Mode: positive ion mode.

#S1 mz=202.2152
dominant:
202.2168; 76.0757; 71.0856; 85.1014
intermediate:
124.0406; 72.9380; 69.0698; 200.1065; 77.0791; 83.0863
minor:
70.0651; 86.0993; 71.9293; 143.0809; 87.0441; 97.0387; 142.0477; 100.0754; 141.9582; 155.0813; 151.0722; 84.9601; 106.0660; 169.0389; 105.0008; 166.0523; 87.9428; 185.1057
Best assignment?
Likely formula C12H27NO ([M+H]+, ion C12H28NO+). RT 0.6 min.
Annotated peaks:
- 69.0698: C5H9+ (C7H19NO lost)
- 70.0651: C4H8N+ (C8H20O lost)
- 71.0856: C5H11+ (C7H17NO lost)
- 76.0757: C3H10NO+ (C9H18 lost)
- 83.0863: C6H11+ (C6H17NO lost)
- 85.1014: C6H13+ (C6H15NO lost)
- 202.2168: C12H28NO+ precursor

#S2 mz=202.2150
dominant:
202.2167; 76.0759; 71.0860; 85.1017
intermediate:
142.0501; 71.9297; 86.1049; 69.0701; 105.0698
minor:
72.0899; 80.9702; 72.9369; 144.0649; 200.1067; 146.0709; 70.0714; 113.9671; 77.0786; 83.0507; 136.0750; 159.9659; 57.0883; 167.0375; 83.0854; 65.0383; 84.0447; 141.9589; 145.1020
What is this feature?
Likely formula C12H27NO ([M+H]+, ion C12H28NO+). A better scan would help confirm this. RT 0.7 min.
Annotated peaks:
- 69.0701: C5H9+ (C7H19NO lost)
- 71.0860: C5H11+ (C7H17NO lost)
- 76.0759: C3H10NO+ (C9H18 lost)
- 85.1017: C6H13+ (C6H15NO lost)
- 202.2167: C12H28NO+ precursor

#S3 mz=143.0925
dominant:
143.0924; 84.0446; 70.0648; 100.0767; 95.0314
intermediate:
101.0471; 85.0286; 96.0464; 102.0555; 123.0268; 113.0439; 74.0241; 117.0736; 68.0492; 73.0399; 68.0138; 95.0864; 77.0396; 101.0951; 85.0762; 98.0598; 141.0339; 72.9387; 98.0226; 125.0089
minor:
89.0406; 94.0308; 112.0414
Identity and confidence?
Tentative composition C5H11N4O+. RT 0.7 min.

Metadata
Source: Penicillium chrysogenum
Mass spectrometer: impact II
Preparation in this study: Fungal extracts analyzed on a Bruker Impact II QTOF mass spectrometer.
Study design: A set of extracts from Amazonian fungal strains (endophytes, soil and sediment fungi) analyzed by LC-MS on an Impact II instrument. Runs are different species, with no treatment groups.
Run details: material: fungal extract
Project: Set of Amazonian fungal strains part 3
